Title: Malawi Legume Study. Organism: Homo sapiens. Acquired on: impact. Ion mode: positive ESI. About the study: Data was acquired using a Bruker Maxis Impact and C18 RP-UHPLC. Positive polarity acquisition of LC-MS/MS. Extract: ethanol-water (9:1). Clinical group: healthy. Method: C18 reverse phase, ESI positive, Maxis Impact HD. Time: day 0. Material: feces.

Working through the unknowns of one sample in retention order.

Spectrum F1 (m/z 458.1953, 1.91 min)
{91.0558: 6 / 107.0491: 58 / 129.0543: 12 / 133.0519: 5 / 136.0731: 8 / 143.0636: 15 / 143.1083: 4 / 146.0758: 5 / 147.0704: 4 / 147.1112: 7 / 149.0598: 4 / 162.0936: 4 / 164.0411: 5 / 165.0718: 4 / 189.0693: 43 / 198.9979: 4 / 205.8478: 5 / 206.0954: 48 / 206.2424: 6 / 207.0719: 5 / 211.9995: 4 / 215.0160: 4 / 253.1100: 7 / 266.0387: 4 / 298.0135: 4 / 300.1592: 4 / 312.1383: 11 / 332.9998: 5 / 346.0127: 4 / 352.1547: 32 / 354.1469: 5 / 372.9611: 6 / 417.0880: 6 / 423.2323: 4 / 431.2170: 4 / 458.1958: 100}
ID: Losses from the precursor: C6H10O4 to 312.1383. By mass alone: 147.1112 C6H15N2O2+, 143.1083 C8H15O2+.

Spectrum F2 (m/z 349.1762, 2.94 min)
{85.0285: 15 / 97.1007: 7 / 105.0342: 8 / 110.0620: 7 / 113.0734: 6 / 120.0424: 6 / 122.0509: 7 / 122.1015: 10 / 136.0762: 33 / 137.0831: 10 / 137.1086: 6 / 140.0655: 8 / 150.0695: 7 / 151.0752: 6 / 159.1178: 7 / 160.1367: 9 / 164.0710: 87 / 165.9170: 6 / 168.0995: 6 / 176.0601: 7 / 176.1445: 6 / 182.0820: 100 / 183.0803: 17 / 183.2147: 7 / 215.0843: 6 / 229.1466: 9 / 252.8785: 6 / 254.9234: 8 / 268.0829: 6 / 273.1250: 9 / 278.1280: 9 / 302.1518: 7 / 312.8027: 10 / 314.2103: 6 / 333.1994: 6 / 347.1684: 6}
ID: By mass alone: 137.1086 C8H13N2+, 110.0620 C6H8NO+, 97.1007 C7H13+.

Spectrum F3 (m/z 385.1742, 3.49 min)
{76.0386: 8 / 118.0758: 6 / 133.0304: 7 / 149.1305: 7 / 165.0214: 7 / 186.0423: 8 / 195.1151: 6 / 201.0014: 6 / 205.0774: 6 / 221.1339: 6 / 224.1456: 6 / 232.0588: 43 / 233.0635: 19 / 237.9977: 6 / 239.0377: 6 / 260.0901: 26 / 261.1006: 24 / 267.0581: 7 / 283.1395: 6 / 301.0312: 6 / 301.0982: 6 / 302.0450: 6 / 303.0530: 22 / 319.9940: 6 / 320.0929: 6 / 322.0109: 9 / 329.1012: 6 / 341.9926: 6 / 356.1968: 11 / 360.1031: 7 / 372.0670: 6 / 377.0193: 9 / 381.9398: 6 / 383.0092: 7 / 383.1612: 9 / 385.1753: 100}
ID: Best ion formula, uncertain: C21H25N2O5+. This scan alone may not settle the call.

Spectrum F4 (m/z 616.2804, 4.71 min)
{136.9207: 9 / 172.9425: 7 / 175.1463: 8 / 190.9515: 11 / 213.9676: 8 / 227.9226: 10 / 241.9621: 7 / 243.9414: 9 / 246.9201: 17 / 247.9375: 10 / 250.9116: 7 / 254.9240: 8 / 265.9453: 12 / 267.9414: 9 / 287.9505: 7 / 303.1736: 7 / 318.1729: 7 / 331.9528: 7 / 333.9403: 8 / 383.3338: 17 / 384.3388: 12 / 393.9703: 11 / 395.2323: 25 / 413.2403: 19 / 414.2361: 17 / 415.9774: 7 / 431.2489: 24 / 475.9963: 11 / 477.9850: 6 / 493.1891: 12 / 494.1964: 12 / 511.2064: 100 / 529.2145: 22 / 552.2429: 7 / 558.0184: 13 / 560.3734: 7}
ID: Best ion formula, uncertain: C33H43KN3O6+. Another ion of the same compound would help confirm this. (p = 0.53).
Annotated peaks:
494.1964 C26H33KNO6+
529.2145 C29H34KN2O5+
552.2429 C28H39KN3O6+

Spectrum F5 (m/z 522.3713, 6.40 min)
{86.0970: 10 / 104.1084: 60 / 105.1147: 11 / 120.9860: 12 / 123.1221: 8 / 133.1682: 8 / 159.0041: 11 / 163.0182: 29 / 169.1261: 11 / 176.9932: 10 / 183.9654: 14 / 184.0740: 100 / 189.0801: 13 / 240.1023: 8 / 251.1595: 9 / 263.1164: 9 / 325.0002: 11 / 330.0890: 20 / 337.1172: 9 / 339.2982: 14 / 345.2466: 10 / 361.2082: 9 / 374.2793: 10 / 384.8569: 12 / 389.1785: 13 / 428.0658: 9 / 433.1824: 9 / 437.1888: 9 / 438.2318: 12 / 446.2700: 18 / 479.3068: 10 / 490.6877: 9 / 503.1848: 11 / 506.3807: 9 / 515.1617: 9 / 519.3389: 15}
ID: By mass alone: 104.1084 C5H14NO+, 86.0970 C5H12N+.

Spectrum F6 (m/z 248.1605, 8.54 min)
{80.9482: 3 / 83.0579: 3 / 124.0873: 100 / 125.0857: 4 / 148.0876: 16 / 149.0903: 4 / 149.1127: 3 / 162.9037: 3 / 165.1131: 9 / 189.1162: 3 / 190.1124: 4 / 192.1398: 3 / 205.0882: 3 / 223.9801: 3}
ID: Tentative formulas, best first: C10H22N3O4+ (51% of fragment height).

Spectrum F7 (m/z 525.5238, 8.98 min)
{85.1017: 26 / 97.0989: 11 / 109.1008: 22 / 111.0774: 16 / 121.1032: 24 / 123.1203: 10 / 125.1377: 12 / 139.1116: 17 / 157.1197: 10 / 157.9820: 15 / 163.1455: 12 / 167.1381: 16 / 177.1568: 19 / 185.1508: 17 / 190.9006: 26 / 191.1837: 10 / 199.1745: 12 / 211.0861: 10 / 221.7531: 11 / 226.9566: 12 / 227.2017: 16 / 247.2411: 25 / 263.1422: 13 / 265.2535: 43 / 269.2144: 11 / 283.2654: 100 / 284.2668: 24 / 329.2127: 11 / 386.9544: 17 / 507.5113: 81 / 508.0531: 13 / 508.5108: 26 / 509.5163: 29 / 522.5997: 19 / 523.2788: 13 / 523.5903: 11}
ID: Tentative formulas, best first: C34H69O3+ (47% of fragment height). The first would be C34H68O3 as [M+H]+. If C34H69O3+: fragments: 507.5113 C34H67O2+, 283.2654 C18H35O2+, 265.2535 C18H33O+, 247.2411 C18H31+, 227.2017 C14H27O2+, 139.1116 C9H15O+, 109.1008 C8H13+, 85.1017 C6H13+. Losses from the precursor: H2O to 507.5113.
